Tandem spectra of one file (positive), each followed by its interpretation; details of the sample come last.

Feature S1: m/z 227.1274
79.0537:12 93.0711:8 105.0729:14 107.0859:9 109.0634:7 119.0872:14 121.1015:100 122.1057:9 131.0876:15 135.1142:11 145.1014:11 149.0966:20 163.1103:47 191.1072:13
[M+H]+ of C12H18O4; a weak lead is 12-hydroxyjasmonic acid, O=C(O)CC1CCC(=O)C1CC=CCCO or something close to it. This scan alone may not settle the call. Retention time: 3.1 min.
Structure candidates for C12H18O4 [M+H]+, most likely first: 12-hydroxyjasmonic acid, O=C(O)CC1CCC(=O)C1CC=CCCO, p=39%; 4'-hydroxyjasmonic acid, CC(O)C=CCC1C(=O)CCC1CC(=O)O, p=5%; something else, p=56%
Annotated peaks: 79.0537 C6H7+; 107.0859 C8H11+; 121.1015 C9H13+; 145.1014 C11H13+; 149.0966 C10H13O+; 191.1072 C12H15O2+

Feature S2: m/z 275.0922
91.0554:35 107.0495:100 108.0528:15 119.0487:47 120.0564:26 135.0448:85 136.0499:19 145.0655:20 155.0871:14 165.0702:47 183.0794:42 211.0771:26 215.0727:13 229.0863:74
Likely formula C15H14O5 ([M+H]+, ion C15H15O5+). This scan alone may not settle the call. Retention time: 3.3 min.
Structure candidates for C15H14O5 [M+H]+, most likely first: Afzelechin, Oc1ccc(C2Oc3cc(O)cc(O)c3CC2O)cc1, p=11%; something else, p=89%
Annotated peaks: 107.0495 C7H7O+; 119.0487 C8H7O+; 120.0564 C8H8O+•; 135.0448 C8H7O2+; 145.0655 C10H9O+; 165.0702 C13H9+; 229.0863 C14H13O3+

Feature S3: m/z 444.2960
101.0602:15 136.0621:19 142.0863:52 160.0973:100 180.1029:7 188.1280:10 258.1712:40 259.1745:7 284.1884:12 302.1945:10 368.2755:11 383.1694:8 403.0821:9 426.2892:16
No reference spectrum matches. Formula: undetermined. Small ions: 160.0973 C7H14NO3+, 136.0621 C5H6N5+, 101.0602 C5H9O2+. Often a marker: 136.0621 (protonated adenine); isomers are possible. Retention time: 4.1 min.

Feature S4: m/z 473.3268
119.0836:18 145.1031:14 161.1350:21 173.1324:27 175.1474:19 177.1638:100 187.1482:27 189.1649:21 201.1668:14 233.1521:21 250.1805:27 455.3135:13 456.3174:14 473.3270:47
The ion is C29H45O5+. This scan alone may not settle the call. Retention time: 5.0 min.

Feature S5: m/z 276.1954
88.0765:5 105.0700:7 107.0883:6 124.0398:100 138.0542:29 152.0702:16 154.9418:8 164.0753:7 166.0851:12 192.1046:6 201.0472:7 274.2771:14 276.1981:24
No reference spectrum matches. Ranked ion formulas (unconfirmed): C17H26NO2+ (score 0.51, explains 42%). The first would be C17H25NO2 as [M+H]+. Under C17H26NO2+: fragments: 152.0702 C8H10NO2+, 138.0542 C7H8NO2+, 124.0398 C6H6NO2+, 105.0700 C8H9+, 88.0765 C4H10NO+. Retention time: 6.2 min.

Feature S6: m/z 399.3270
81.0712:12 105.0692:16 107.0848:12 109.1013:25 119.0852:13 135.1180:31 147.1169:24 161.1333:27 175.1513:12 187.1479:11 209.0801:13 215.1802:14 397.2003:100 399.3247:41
Ion formula probably C27H43O2+. Retention time: 6.4 min.
Annotated peaks: 105.0692 C8H9+; 107.0848 C8H11+; 109.1013 C8H13+; 119.0852 C9H11+; 135.1180 C10H15+; 147.1169 C11H15+; 161.1333 C12H17+; 187.1479 C14H19+; 215.1802 C16H23+; 399.3247 precursor

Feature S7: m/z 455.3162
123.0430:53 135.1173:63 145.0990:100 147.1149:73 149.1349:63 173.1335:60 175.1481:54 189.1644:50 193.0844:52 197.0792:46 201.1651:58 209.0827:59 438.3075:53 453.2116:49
Ion formula probably C29H43O4+. Some main peaks are unassigned, so the spectrum may be mixed. Retention time: 6.8 min.

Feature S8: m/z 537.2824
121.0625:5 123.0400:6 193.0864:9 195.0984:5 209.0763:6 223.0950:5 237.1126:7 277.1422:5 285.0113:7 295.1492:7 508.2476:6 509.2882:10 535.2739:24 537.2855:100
Ion formula probably C30H42NaO7+. Retention time: 8.3 min.

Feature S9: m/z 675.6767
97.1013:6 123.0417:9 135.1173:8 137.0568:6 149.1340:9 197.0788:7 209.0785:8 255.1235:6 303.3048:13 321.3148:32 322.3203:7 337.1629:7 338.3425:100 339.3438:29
The ion is C44H87N2O2+. This scan alone may not settle the call. Retention time: 9.1 min.
Annotated peaks: 97.1013 C7H13+; 135.1173 C10H15+; 303.3048 C22H39+; 321.3148 C22H41O+; 338.3425 C22H44NO+

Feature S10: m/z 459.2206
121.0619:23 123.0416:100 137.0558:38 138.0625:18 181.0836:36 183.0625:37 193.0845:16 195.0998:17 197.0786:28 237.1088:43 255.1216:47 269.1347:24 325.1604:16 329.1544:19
Ion formula probably C20H36NaO10+. This ion alone may not settle the call. Retention time: 12.0 min.
Annotated peaks: 121.0619 C6H10NaO+; 181.0836 C8H14NaO3+; 183.0625 C7H12NaO4+; 193.0845 C9H14NaO3+; 195.0998 C9H16NaO3+; 197.0786 C8H14NaO4+; 255.1216 C11H20NaO5+

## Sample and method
Source: Ceratotherium simum simum
MS platform: maXis
Study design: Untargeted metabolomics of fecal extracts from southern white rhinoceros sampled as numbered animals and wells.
Extract: methanol
Material: feces
Method: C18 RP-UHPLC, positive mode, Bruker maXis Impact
Dataset: SD Zoo - TheWilds - Maxis
Tags: Rhino, fecal
